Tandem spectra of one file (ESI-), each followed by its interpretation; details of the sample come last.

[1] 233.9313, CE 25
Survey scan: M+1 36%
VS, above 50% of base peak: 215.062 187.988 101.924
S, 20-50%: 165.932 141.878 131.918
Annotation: Likely inorganic or metal-containing ion. (p = 0.65). tR 5.9 min.

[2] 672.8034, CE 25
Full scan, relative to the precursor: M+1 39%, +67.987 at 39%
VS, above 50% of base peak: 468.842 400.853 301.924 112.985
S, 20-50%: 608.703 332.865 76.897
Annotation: Likely inorganic or metal-containing ion. (p = 0.65). tR 5.9 min.

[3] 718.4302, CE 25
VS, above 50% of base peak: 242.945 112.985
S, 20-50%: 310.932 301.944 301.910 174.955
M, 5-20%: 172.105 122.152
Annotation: Ion formula probably C34H66NNaO11P-. This ion alone may not settle the call. The spectrum may be mixed. tR 5.9 min.

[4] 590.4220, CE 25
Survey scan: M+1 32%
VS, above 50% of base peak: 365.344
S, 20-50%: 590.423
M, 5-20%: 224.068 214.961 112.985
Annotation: Ion formula probably C31H61NO7P-. This ion alone may not settle the call. (p = 0.75). tR 5.9 min.
Assigned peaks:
  590.423: C31H61NO7P- (precursor)
  365.344: C24H45O2-

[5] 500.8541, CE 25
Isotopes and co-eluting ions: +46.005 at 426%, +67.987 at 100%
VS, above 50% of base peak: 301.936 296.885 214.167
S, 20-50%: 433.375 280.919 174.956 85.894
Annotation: Likely inorganic or metal-containing ion. (p = 0.65). tR 5.9 min.

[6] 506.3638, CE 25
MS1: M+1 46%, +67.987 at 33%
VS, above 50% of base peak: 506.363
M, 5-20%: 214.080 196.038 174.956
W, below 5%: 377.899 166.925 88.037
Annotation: Ion formula probably C26H53NO6P-. (p = 0.85). tR 6.0 min.
Assigned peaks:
  506.363: C26H53NO6P- (precursor)
  196.038: C5H11NO5P-

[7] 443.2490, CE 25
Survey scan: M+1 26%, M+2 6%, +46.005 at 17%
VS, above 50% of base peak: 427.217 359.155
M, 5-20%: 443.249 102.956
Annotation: Candidate ion formulas, none certain: C23H39O6S-, score 0.53. Top candidate: [M-H]- of C23H40O6S. Under C23H39O6S-: peaks explained: 427.217 C22H35O6S-, 359.155 C17H27O6S-. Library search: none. tR 6.0 min.

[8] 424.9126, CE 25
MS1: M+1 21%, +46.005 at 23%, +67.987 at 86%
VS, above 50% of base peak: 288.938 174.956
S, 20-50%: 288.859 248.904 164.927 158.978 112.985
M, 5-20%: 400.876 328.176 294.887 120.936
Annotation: Likely inorganic or metal-containing ion. (p = 0.80). tR 6.0 min.

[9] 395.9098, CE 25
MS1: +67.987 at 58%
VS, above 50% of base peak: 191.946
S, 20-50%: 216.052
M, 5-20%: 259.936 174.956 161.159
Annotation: Likely inorganic or metal-containing ion. (p = 0.65). tR 6.0 min.

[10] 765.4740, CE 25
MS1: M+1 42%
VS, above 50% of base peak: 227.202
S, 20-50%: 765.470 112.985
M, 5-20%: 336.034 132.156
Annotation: Ion formula probably C42H70O10P-. tR 6.0 min.
Assigned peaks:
  765.470: C42H70O10P- (precursor)
  227.202: C14H27O2-

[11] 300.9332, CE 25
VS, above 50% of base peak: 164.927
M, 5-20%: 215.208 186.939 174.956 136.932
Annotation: Likely inorganic or metal-containing ion. (p = 0.65) The spectrum may be mixed. tR 6.0 min.

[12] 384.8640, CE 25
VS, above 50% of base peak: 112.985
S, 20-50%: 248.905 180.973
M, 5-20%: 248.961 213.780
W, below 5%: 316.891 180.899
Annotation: Likely inorganic or metal-containing ion. (p = 0.80) The spectrum may be mixed. tR 6.0 min.

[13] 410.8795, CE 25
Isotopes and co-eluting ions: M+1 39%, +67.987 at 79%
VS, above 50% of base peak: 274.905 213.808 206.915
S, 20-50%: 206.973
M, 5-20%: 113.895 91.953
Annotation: Likely inorganic or metal-containing ion. (p = 0.80). tR 6.1 min.

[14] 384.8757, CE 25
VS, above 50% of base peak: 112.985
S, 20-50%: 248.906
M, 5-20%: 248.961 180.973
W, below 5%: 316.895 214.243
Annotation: Likely inorganic or metal-containing ion. (p = 0.80) The spectrum may be mixed. tR 6.1 min.

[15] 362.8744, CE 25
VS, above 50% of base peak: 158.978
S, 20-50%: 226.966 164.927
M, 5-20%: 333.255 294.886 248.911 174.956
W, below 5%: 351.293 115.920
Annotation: Likely inorganic or metal-containing ion. (p = 0.80) The spectrum may be mixed. tR 6.1 min.

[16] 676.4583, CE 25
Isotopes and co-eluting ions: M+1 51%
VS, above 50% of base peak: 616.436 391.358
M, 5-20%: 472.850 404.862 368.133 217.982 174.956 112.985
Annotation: Probably LPC 26:2, C34H66NO7P, as [M+HCOO]-. (p = 0.72). tR 6.1 min.
Assigned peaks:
  616.436: C33H63NO7P- (loss of C2H4O2)
  391.358: C26H47O2-

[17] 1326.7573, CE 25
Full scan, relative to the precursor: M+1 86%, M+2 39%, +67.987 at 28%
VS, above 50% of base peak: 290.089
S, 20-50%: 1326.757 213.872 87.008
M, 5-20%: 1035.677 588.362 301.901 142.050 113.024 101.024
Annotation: Likely formula C63H113N3O26 ([M-H]-, ion C63H112N3O26-). (p = 0.76). tR 6.1 min.
Assigned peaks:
  1326.757: C63H112N3O26- (precursor)
  1035.677: C56H95N2O15-
  290.089: C11H16NO8-
  142.050: C6H8NO3-
  113.024: C5H5O3-
Possible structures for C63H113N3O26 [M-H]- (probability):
  GM2 d18:1/14:0, CCCCCCCCCCCCCC=CC(O)C(COC1OC(CO)C(OC2OC(CO)C(OC3OC(CO)C(O)C(O)C3NC(C)=O)C(OC3(C(=O)O)CC(O)C(NC(C)=O)C(C(O)C(O)CO)O3)C2O)C(O)C1O)NC(=O)CCCCCCCCCCCCC (0.52)
  GM2 d20:1/12:0, CCCCCCCCCCCCCCCC=CC(O)C(COC1OC(CO)C(OC2OC(CO)C(OC3OC(CO)C(O)C(O)C3NC(C)=O)C(OC3(C(=O)O)CC(O)C(NC(C)=O)C(C(O)C(O)CO)O3)C2O)C(O)C1O)NC(=O)CCCCCCCCCCC (0.12)
  not listed (0.36)

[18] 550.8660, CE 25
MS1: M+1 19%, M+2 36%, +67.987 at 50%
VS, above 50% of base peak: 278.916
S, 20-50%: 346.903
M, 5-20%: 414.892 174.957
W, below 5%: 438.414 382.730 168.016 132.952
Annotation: Likely inorganic or metal-containing ion. (p = 0.80). tR 6.2 min.

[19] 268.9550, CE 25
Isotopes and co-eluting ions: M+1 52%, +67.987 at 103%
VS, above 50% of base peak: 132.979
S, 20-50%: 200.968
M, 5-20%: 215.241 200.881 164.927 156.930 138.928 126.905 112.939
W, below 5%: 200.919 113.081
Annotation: Likely inorganic or metal-containing ion. (p = 0.80). tR 6.2 min.

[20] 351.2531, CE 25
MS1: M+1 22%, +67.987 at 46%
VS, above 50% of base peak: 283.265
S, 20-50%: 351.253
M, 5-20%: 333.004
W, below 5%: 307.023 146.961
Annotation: Tentatively the lipid FA 18:0 (C18H36O2, [M-H+HCOONa]-). This ion alone may not settle the call. (p = 0.57). tR 6.2 min.
Assigned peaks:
  351.253: C19H36NaO4- (precursor)
  283.265: C18H35O2- (loss of CHNaO2)

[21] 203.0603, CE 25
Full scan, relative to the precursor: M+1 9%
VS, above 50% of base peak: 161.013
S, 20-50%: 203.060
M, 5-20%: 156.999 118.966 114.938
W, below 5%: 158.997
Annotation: Mass differences fit C3H6 to 161.013. Candidate ion formulas, none certain: C7H12N2O3P-, score 0.08. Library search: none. tR 6.3 min.

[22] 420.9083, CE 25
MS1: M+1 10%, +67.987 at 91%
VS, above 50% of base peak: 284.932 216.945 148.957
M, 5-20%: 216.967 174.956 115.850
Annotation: Likely inorganic or metal-containing ion. (p = 0.80). tR 6.5 min.

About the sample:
Sample origin: Homo sapiens
Acquired on: ABI Sciex 6600 TripleTOF
Strain: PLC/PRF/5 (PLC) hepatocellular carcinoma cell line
Material: Cultured cells
Genotype: wild type
Sample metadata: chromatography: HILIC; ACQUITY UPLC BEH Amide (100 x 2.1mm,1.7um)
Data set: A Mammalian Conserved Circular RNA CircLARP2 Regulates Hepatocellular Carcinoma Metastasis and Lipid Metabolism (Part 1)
